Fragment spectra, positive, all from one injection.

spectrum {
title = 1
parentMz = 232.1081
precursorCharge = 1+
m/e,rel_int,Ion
81.045,131,C4H5N2+ (loss of C8H9NO2)
85.029,154,C4H5O2+ (loss of C8H9N3)
86.097,284,
87.100,192,
91.892,55,
94.065,520,C6H8N+ (loss of C6H6N2O2)
95.060,545,C5H7N2+ (loss of C7H7NO2)
108.081,78,C7H10N+ (loss of C5H4N2O2)
109.065,47,C7H9O+ (loss of C5H5N3O)
188.118,1000,C11H14N3+ (loss of CO2)
232.109,458,C12H14N3O2+ (precursor)
}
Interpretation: Ion formula probably C12H14N3O2+. This spectrum alone may not be enough to confirm it. Observed at 0.6 min.

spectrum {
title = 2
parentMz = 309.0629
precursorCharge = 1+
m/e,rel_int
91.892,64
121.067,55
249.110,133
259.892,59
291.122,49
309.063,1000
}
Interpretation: Composition C9H20NaO6P2+; not identified further. Another ion of the same compound would help confirm this. Observed at 2.2 min.

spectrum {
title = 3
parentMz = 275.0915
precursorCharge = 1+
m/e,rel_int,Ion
52.051,35,
70.951,29,
85.941,33,
107.049,1000,C7H7O+ (loss of C8H8O4)
109.065,37,
119.086,38,
131.087,41,C10H11+ (loss of C5H4O5)
133.102,36,
135.081,36,
136.079,35,
137.097,55,
169.050,160,C8H9O4+ (loss of C7H6O)
171.118,48,
181.051,64,
191.984,39,
217.052,39,
228.789,40,
247.099,65,
268.321,37,
275.093,157,C15H15O5+ (precursor)
}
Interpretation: Ion formula probably C15H15O5+. This spectrum alone may not be enough to confirm it. Observed at 3.1 min.
Possible structures for C15H14O5 [M+H]+ (probability): phloretin, O=C(CCc1ccc(O)cc1)c1c(O)cc(O)cc1O (40%) | other (60%)

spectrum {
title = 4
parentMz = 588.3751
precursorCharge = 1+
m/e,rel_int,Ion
55.055,123,C4H7+
59.050,1000,C3H7O+
71.050,69,C4H7O+
79.055,48,C6H7+
81.070,120,C6H9+
83.050,98,C5H7O+
85.029,54,C4H5O2+
89.060,192,C4H9O2+
95.049,57,C6H7O+
97.101,89,C7H13+
99.044,59,C5H7O2+
107.086,212,C8H11+
125.097,150,C8H13O+
133.086,76,C6H13O3+
143.107,77,C8H15O2+
154.133,57,
167.835,51,
199.169,196,C12H23O2+
200.172,173,
227.130,66,
227.201,87,C14H27O2+
319.110,57,
}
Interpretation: Ion formula probably C30H54NO10+. Observed at 5.0 min.

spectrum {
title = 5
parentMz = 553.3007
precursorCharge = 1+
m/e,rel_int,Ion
59.213,45,
70.746,49,
78.354,81,
89.580,44,
97.244,52,
106.793,49,
169.448,57,
239.636,58,
313.398,117,
313.430,103,
376.914,57,
473.345,1000,C24H50NaO7+ (loss of SO3)
}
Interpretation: Likely formula C24H50O10S ([M+Na]+, ion C24H50NaO10S+). Likely class: Organic sulfuric acids and derivatives. Another ion of the same compound would help confirm this. Observed at 5.2 min.

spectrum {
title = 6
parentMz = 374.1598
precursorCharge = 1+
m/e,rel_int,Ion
52.969,38,
105.034,600,C7H5O+
163.076,746,C10H11O2+
181.030,59,
199.168,54,
233.917,55,
333.147,1000,
}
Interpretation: Composition C20H24NO6+; not identified further. A better scan would help confirm this. Observed at 5.4 min.

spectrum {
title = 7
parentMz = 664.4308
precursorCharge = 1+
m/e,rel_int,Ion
57.071,254,C4H9+
71.086,279,C5H11+
73.065,78,C4H9O+
83.086,69,C6H11+
85.101,171,C6H13+
87.044,43,C4H7O2+
89.060,1000,C4H9O2+
91.891,57,
97.102,62,C7H13+
117.092,29,
133.086,503,C6H13O3+
177.112,103,C8H17O4+
371.228,48,C16H35O9+
}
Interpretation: Ion formula probably C30H66NO12S+. Observed at 6.0 min.
Possible structures for C30H62O12S [M+NH4]+ (probability): CCCCCCCCCCCCCCOCCOCCOCCOCCOCCOCCOCCOCCOS(=O)(=O)O (45%) | other (55%)

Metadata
Species: Homo sapiens
Acquired on: Q Exactive
Study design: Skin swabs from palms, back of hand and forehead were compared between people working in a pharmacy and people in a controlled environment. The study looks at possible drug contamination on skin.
Material: skin swab
Data set: Pharm vs Control Skin study
